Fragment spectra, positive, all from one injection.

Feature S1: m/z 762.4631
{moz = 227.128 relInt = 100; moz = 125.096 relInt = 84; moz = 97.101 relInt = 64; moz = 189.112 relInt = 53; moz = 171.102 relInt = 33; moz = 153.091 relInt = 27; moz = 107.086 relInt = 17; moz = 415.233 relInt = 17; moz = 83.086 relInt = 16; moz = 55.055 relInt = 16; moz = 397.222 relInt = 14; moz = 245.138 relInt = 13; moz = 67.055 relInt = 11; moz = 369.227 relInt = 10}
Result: Fragments with one fitting formula: 171.102 C9H15O3+, 153.091 C9H13O2+, 125.096 C8H13O+, 107.086 C8H11+, 97.101 C7H13+, 83.086 C6H11+, 67.055 C5H7+, 55.055 C4H7+. No formula scored well. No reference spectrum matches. Observed at 315 s.

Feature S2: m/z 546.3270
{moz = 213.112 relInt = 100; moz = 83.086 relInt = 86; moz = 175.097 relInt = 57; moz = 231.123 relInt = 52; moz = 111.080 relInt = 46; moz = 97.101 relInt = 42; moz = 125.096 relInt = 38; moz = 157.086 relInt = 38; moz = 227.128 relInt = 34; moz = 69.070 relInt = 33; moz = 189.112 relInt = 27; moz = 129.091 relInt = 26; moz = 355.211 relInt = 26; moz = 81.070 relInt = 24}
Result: Tentative composition C27H48NO10+. Confidence 0.84. Observed at 310 s.
Annotated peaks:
  69.070 C5H9+
  81.070 C6H9+
  83.086 C6H11+
  97.101 C7H13+
  111.080 C7H11O+
  125.096 C8H13O+
  129.091 C7H13O2+
  157.086 C8H13O3+
  175.097 C8H15O4+
  189.112 C9H17O4+
  213.112 C11H17O4+
  227.128 C12H19O4+
  231.123 C11H19O5+
  355.211 C19H31O6+ loss of C8H17NO4

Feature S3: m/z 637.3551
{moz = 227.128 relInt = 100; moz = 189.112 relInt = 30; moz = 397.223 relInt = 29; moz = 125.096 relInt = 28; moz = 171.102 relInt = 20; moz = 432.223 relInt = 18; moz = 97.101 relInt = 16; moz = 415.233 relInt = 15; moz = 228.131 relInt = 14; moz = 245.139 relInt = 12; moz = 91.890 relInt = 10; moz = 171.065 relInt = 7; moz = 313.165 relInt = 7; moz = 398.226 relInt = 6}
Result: Fragments with one fitting formula: 171.102 C9H15O3+, 171.065 C8H11O4+, 125.096 C8H13O+, 97.101 C7H13+. No formula scored well. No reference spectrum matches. Observed at 317 s.

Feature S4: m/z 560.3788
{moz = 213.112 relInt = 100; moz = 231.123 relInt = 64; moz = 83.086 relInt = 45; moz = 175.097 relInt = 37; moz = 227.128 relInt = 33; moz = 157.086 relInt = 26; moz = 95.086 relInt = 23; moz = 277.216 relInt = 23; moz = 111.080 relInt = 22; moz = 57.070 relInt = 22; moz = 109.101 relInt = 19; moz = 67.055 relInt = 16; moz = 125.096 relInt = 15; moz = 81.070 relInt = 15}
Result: Tentative composition C29H54NO9+. Confidence 0.60. Observed at 332 s.
Annotated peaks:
  57.070 C4H9+
  67.055 C5H7+
  81.070 C6H9+
  83.086 C6H11+
  95.086 C7H11+
  109.101 C8H13+
  111.080 C7H11O+
  125.096 C8H13O+
  157.086 C8H13O3+
  175.097 C8H15O4+
  213.112 C11H17O4+
  227.128 C12H19O4+
  231.123 C11H19O5+
  277.216 C18H29O2+

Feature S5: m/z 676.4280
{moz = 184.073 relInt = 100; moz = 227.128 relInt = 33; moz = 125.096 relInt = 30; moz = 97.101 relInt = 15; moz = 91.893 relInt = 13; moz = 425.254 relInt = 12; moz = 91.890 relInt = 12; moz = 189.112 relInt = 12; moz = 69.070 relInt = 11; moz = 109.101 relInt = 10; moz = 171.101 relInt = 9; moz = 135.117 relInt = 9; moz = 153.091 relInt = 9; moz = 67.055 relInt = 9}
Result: Fragments with one fitting formula: 153.091 C9H13O2+, 135.117 C10H15+, 125.096 C8H13O+, 109.101 C8H13+, 97.101 C7H13+, 69.070 C5H9+, 67.055 C5H7+. No formula scored well. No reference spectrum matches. Observed at 317 s.

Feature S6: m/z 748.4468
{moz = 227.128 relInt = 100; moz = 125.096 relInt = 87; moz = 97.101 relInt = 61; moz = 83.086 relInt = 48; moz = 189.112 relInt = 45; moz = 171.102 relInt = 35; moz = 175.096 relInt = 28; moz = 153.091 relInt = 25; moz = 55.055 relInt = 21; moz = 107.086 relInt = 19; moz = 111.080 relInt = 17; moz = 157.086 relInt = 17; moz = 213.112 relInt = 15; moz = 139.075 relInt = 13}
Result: Fragments with one fitting formula: 171.102 C9H15O3+, 157.086 C8H13O3+, 125.096 C8H13O+, 111.080 C7H11O+, 107.086 C8H11+, 97.101 C7H13+, 83.086 C6H11+, 55.055 C4H7+. Formula candidates: C37H66NO14+, score 0.28. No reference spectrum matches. Observed at 306 s.

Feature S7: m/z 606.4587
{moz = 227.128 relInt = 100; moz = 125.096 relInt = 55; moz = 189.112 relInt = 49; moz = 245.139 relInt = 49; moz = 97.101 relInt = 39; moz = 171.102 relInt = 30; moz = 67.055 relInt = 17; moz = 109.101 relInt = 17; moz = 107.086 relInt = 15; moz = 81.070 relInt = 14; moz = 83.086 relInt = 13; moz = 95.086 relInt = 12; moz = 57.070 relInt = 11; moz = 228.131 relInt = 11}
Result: Formula candidates: C32H64NO9+, score 0.54. If right, neutral C32H60O9, [M+NH4]+. Under C32H64NO9+: fragment formulas: 245.139 C12H21O5+, 227.128 C12H19O4+, 189.112 C9H17O4+, 171.102 C9H15O3+, 125.096 C8H13O+, 109.101 C8H13+, 107.086 C8H11+, 97.101 C7H13+, 95.086 C7H11+, 83.086 C6H11+, 81.070 C6H9+, 67.055 C5H7+, 57.070 C4H9+. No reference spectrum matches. Observed at 317 s.

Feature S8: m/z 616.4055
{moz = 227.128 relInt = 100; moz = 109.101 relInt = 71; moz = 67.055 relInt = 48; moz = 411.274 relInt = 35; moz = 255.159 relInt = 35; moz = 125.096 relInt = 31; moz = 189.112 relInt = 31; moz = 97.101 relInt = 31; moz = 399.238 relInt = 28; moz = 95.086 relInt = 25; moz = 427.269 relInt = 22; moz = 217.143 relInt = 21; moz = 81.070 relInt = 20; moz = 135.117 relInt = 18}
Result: C32H58NO10+; most likely C32H54O10 as [M+NH4]+. No structure assigned. Confidence 0.85. Observed at 339 s.
Annotated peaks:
  67.055 C5H7+
  81.070 C6H9+
  95.086 C7H11+
  97.101 C7H13+
  109.101 C8H13+
  125.096 C8H13O+
  135.117 C10H15+
  189.112 C9H17O4+
  217.143 C11H21O4+
  227.128 C12H19O4+
  255.159 C14H23O4+
  399.238 C21H35O7+
  411.274 C23H39O6+
  427.269 C23H39O7+ loss of C9H19NO3

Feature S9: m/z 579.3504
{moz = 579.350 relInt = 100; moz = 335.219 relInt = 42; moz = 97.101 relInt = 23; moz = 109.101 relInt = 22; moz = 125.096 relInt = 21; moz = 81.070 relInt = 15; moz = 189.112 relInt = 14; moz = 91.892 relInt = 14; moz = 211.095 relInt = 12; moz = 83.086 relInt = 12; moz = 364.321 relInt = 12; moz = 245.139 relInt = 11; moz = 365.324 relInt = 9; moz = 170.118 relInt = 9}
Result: C30H52NaO9+; most likely C30H52O9 as [M+Na]+. No structure assigned. Another ion of the same compound would help confirm this. Confidence 0.72. Observed at 342 s.
Annotated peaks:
  81.070 C6H9+
  83.086 C6H11+
  97.101 C7H13+
  109.101 C8H13+
  125.096 C8H13O+
  189.112 C9H17O4+
  211.095 C9H16NaO4+
  245.139 C12H21O5+
  335.219 C18H32NaO4+
  579.350 C30H52NaO9+ (precursor)

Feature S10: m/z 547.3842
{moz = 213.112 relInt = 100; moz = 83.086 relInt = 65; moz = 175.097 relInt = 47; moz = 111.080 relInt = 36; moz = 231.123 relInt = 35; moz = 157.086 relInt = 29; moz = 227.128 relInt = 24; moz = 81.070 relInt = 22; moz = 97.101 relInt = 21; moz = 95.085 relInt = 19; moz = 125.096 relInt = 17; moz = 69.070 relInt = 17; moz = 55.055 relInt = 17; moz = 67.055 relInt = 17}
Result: Formula candidates: C29H55O9+, score 0.83. If right, neutral C29H54O9, [M+H]+. Under C29H55O9+: main product ions: 231.123 C11H19O5+, 227.128 C12H19O4+, 213.112 C11H17O4+, 175.097 C8H15O4+, 157.086 C8H13O3+, 125.096 C8H13O+, 111.080 C7H11O+, 97.101 C7H13+, 95.085 C7H11+, 83.086 C6H11+, 81.070 C6H9+, 69.070 C5H9+, 67.055 C5H7+, 55.055 C4H7+. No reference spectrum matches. Observed at 314 s.

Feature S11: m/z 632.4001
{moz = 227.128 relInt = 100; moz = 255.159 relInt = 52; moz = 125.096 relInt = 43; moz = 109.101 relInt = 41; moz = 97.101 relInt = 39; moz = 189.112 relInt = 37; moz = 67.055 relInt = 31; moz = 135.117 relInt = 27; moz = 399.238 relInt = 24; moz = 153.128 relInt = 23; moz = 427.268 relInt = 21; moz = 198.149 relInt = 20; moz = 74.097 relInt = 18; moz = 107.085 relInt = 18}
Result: Tentative composition C32H58NO11+. Confidence 0.58. Observed at 316 s.
Annotated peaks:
  67.055 C5H7+
  74.097 C4H12N+
  97.101 C7H13+
  107.085 C8H11+
  109.101 C8H13+
  125.096 C8H13O+
  135.117 C10H15+
  153.128 C10H17O+
  189.112 C9H17O4+
  198.149 C11H20NO2+
  227.128 C12H19O4+
  255.159 C14H23O4+
  399.238 C21H35O7+
  427.268 C23H39O7+
Candidates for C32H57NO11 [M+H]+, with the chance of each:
  COC(CCCCCCCC(=O)O)CC1OC2C(NC(=O)C(O)C3(OC)CC(C)C(C)C(C)O3)OCOC2C(OC)C1(C)C (0.13)
  other (0.87)

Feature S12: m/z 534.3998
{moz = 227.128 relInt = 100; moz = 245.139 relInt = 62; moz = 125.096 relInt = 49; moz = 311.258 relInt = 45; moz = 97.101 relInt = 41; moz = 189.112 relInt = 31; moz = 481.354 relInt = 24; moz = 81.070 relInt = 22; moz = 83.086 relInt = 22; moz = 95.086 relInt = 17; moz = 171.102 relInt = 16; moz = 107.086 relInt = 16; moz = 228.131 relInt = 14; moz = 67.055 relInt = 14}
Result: Tentative composition C28H56NO8+. Confidence 0.60. Observed at 331 s.
Annotated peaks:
  67.055 C5H7+
  81.070 C6H9+
  83.086 C6H11+
  95.086 C7H11+
  97.101 C7H13+
  107.086 C8H11+
  125.096 C8H13O+
  171.102 C9H15O3+
  189.112 C9H17O4+
  227.128 C12H19O4+
  245.139 C12H21O5+
  311.258 C19H35O3+
  481.354 C28H49O6+ loss of 2 H2O + NH3

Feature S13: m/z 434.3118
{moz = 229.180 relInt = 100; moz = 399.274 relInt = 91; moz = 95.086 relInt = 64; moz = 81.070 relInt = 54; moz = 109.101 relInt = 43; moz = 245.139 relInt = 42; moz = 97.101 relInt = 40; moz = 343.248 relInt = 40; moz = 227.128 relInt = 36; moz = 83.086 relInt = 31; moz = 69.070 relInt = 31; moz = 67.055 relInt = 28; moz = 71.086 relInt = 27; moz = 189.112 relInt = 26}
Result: Tentative composition C22H44NO7+. Observed at 319 s.
Annotated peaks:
  67.055 C5H7+
  69.070 C5H9+
  71.086 C5H11+
  81.070 C6H9+
  83.086 C6H11+
  95.086 C7H11+
  97.101 C7H13+
  109.101 C8H13+
  189.112 C9H17O4+
  227.128 C12H19O4+
  229.180 C13H25O3+
  245.139 C12H21O5+ loss of C10H23NO2
  343.248 C19H35O5+ loss of C3H9NO2
  399.274 C22H39O6+ loss of H2O + NH3

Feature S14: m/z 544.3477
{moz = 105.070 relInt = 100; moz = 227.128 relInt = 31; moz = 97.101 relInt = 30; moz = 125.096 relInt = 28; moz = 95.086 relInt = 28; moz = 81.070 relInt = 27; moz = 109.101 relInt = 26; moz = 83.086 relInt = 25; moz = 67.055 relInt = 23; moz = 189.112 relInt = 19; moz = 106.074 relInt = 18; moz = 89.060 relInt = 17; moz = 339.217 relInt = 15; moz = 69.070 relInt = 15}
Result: Tentative composition C28H50NO9+. Confidence 0.83. Observed at 316 s.
Annotated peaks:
  67.055 C5H7+
  69.070 C5H9+
  81.070 C6H9+
  83.086 C6H11+
  89.060 C4H9O2+
  95.086 C7H11+
  97.101 C7H13+
  105.070 C8H9+
  109.101 C8H13+
  125.096 C8H13O+
  189.112 C9H17O4+
  227.128 C12H19O4+
  339.217 C19H31O5+

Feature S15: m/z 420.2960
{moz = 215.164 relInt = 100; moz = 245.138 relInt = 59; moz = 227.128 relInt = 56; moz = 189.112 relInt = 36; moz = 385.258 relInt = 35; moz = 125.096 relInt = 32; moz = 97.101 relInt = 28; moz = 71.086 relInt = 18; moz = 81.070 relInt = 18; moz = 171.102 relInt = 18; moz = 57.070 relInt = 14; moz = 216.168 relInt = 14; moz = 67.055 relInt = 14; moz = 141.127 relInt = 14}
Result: Tentative composition C21H42NO7+. Confidence 0.81. Observed at 306 s.
Annotated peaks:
  57.070 C4H9+
  67.055 C5H7+
  71.086 C5H11+
  81.070 C6H9+
  97.101 C7H13+
  125.096 C8H13O+
  141.127 C9H17O+
  171.102 C9H15O3+
  189.112 C9H17O4+
  215.164 C12H23O3+
  227.128 C12H19O4+ loss of C9H23NO3
  245.138 C12H21O5+ loss of C9H21NO2
  385.258 C21H37O6+ loss of H2O + NH3

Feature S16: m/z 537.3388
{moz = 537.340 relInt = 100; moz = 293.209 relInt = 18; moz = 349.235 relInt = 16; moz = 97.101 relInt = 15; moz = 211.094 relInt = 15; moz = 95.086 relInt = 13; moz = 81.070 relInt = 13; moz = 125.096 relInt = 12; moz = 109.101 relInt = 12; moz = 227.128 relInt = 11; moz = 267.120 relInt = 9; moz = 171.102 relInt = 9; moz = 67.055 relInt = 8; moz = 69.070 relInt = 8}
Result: Tentative composition C28H50NaO8+. Observed at 336 s.
Annotated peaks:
  67.055 C5H7+
  69.070 C5H9+
  81.070 C6H9+
  95.086 C7H11+
  97.101 C7H13+
  109.101 C8H13+
  125.096 C8H13O+
  171.102 C9H15O3+
  211.094 C9H16NaO4+
  227.128 C12H19O4+
  267.120 C12H20NaO5+
  293.209 C16H30NaO3+
  349.235 C19H34NaO4+ loss of C9H16O4
  537.340 C28H50NaO8+ (precursor)

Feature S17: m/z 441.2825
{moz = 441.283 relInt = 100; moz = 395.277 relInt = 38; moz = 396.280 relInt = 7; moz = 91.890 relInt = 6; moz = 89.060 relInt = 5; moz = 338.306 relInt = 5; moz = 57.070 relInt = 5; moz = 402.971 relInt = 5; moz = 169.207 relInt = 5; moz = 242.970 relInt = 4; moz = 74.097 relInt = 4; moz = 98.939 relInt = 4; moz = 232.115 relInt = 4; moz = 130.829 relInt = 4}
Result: Losses from the precursor: CH2O2 to 395.277. Fragments with one fitting formula: 89.060 C4H9O2+, 74.097 C4H12N+, 57.070 C4H9+. No formula scored well. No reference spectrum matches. Observed at 299 s.

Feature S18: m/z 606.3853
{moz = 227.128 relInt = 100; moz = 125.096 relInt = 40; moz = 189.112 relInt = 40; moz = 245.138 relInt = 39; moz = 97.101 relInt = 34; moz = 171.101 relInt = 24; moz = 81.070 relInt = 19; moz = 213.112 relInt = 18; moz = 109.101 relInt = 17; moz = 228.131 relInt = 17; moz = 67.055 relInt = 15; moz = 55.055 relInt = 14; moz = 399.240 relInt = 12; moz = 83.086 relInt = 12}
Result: Tentative composition C30H56NO11+. Another ion of the same compound would help confirm this. Confidence 0.83. Observed at 311 s.
Annotated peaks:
  55.055 C4H7+
  67.055 C5H7+
  81.070 C6H9+
  83.086 C6H11+
  97.101 C7H13+
  109.101 C8H13+
  125.096 C8H13O+
  171.101 C9H15O3+
  189.112 C9H17O4+
  213.112 C11H17O4+
  227.128 C12H19O4+
  245.138 C12H21O5+

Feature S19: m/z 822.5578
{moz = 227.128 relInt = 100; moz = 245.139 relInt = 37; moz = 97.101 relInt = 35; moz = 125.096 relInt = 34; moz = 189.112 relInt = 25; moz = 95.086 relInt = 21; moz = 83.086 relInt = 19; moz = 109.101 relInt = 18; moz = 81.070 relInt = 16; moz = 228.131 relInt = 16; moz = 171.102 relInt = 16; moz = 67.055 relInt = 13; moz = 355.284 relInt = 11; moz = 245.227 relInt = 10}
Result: Fragments with one fitting formula: 171.102 C9H15O3+, 125.096 C8H13O+, 109.101 C8H13+, 97.101 C7H13+, 95.086 C7H11+, 83.086 C6H11+, 81.070 C6H9+, 67.055 C5H7+. No formula scored well. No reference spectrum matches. Observed at 335 s.

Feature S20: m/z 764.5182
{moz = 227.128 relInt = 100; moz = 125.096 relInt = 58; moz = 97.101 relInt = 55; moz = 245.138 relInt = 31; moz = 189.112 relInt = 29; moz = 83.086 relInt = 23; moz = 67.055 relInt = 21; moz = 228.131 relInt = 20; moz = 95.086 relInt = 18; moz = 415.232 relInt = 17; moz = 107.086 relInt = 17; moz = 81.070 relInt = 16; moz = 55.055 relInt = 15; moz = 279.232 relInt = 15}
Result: Fragments with one fitting formula: 125.096 C8H13O+, 107.086 C8H11+, 97.101 C7H13+, 95.086 C7H11+, 83.086 C6H11+, 81.070 C6H9+, 67.055 C5H7+, 55.055 C4H7+. No formula scored well. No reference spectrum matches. Observed at 322 s.

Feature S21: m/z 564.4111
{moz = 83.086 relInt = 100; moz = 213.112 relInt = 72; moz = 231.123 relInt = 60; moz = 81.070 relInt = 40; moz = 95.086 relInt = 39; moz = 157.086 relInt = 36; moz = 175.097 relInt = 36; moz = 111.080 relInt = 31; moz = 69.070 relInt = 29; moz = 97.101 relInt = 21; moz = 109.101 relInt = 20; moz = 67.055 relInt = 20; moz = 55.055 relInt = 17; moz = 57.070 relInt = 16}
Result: Formula candidates: C29H58NO9+, score 0.80. Under C29H58NO9+: fragments: 231.123 C11H19O5+, 213.112 C11H17O4+, 175.097 C8H15O4+, 157.086 C8H13O3+, 111.080 C7H11O+, 109.101 C8H13+, 97.101 C7H13+, 95.086 C7H11+, 83.086 C6H11+, 81.070 C6H9+, 69.070 C5H9+, 67.055 C5H7+, 57.070 C4H9+, 55.055 C4H7+. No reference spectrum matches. Observed at 305 s.

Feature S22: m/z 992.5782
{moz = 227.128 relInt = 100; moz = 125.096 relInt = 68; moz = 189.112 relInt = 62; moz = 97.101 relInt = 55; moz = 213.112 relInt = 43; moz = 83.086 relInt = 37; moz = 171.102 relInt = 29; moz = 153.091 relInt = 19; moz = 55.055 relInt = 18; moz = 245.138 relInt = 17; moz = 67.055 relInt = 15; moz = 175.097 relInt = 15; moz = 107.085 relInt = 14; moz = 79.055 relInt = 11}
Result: Fragments with one fitting formula: 171.102 C9H15O3+, 125.096 C8H13O+, 107.085 C8H11+, 97.101 C7H13+, 83.086 C6H11+, 79.055 C6H7+, 67.055 C5H7+, 55.055 C4H7+. No formula scored well. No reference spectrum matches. Observed at 324 s.

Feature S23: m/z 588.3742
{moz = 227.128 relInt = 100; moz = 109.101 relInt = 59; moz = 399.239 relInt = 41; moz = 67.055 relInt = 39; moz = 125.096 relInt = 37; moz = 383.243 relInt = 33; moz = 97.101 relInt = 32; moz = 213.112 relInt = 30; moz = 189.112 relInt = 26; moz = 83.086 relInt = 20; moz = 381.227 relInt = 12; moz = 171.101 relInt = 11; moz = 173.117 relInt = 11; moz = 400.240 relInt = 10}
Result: Tentative composition C30H54NO10+. Observed at 310 s.
Annotated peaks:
  67.055 C5H7+
  83.086 C6H11+
  97.101 C7H13+
  109.101 C8H13+
  125.096 C8H13O+
  171.101 C9H15O3+
  173.117 C9H17O3+
  189.112 C9H17O4+
  213.112 C11H17O4+
  227.128 C12H19O4+
  381.227 C21H33O6+
  383.243 C21H35O6+
  399.239 C21H35O7+ loss of C9H19NO3

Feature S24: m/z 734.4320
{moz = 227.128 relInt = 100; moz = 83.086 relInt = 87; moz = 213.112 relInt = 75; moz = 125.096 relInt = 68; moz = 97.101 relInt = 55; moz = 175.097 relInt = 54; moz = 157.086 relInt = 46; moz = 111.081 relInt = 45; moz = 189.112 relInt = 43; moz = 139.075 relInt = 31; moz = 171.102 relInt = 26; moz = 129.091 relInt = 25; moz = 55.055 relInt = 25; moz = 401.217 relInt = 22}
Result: Formula candidates: C36H64NO14+, score 0.65. If right, neutral C36H60O14, [M+NH4]+. Under C36H64NO14+: peaks explained: 401.217 C20H33O8+, 227.128 C12H19O4+, 213.112 C11H17O4+, 189.112 C9H17O4+, 175.097 C8H15O4+, 171.102 C9H15O3+, 157.086 C8H13O3+, 139.075 C8H11O2+, 129.091 C7H13O2+, 125.096 C8H13O+, 111.081 C7H11O+, 97.101 C7H13+, 83.086 C6H11+, 55.055 C4H7+. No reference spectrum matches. Observed at 299 s.

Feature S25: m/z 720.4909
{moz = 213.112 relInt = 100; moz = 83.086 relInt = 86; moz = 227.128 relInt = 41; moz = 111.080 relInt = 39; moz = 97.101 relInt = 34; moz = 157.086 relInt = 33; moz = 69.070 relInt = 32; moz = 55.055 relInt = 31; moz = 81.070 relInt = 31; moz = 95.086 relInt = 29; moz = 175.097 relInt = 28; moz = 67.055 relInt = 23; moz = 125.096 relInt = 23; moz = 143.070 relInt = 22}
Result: Fragments with one fitting formula: 157.086 C8H13O3+, 143.070 C7H11O3+, 125.096 C8H13O+, 111.080 C7H11O+, 97.101 C7H13+, 95.086 C7H11+, 83.086 C6H11+, 81.070 C6H9+, 69.070 C5H9+, 67.055 C5H7+, 55.055 C4H7+. Formula candidates: C37H70NO12+, score 0.31. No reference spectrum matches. Observed at 335 s.

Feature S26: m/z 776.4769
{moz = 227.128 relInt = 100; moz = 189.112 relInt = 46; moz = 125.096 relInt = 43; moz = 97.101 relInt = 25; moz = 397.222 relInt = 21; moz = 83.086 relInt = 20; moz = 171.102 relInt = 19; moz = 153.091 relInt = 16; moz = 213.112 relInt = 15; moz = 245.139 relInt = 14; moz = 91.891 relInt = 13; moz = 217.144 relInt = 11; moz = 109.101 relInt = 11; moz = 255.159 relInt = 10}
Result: C39H70NO14+; most likely C39H66O14 as [M+NH4]+. No structure assigned. Confidence 0.72. Observed at 325 s.
Annotated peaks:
  83.086 C6H11+
  97.101 C7H13+
  109.101 C8H13+
  125.096 C8H13O+
  153.091 C9H13O2+
  171.102 C9H15O3+
  189.112 C9H17O4+
  213.112 C11H17O4+
  217.144 C11H21O4+
  227.128 C12H19O4+
  245.139 C12H21O5+
  255.159 C14H23O4+
  397.222 C21H33O7+

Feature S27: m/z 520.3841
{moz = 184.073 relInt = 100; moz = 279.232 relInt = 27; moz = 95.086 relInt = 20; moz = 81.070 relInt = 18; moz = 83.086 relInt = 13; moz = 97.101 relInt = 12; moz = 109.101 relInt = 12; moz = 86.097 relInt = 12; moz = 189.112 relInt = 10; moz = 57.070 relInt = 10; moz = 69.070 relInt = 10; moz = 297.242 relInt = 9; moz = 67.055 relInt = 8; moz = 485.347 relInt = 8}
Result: Fragments with one fitting formula: 109.101 C8H13+, 97.101 C7H13+, 95.086 C7H11+, 86.097 C5H12N+, 83.086 C6H11+, 81.070 C6H9+, 69.070 C5H9+, 67.055 C5H7+, 57.070 C4H9+. No formula scored well. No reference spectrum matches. Observed at 305 s.

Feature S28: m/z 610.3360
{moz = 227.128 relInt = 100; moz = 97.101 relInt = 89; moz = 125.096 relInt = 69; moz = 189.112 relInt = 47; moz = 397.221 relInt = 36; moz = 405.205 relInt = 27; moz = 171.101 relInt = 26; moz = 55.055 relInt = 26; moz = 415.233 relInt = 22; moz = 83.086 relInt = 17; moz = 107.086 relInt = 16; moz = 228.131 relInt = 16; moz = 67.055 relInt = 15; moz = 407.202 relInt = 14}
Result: Fragments with one fitting formula: 171.101 C9H15O3+, 125.096 C8H13O+, 107.086 C8H11+, 97.101 C7H13+, 83.086 C6H11+, 67.055 C5H7+, 55.055 C4H7+. No formula scored well. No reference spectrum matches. Observed at 322 s.

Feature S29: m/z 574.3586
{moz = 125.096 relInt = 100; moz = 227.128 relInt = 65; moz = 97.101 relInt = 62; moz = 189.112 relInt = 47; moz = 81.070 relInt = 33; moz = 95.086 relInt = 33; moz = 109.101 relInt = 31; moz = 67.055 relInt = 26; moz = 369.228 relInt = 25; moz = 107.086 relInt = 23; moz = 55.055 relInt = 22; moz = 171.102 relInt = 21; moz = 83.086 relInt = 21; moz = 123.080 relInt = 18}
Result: Formula candidates: C29H52NO10+, score 0.82. Under C29H52NO10+: peaks explained: 369.228 C20H33O6+, 227.128 C12H19O4+, 189.112 C9H17O4+, 171.102 C9H15O3+, 125.096 C8H13O+, 123.080 C8H11O+, 109.101 C8H13+, 107.086 C8H11+, 97.101 C7H13+, 95.086 C7H11+, 83.086 C6H11+, 81.070 C6H9+, 67.055 C5H7+, 55.055 C4H7+. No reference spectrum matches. Observed at 330 s.

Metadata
Source: Homo sapiens
Acquired on: Q Exactive
Material: human milk
Tags: Human milk, Breastmilk
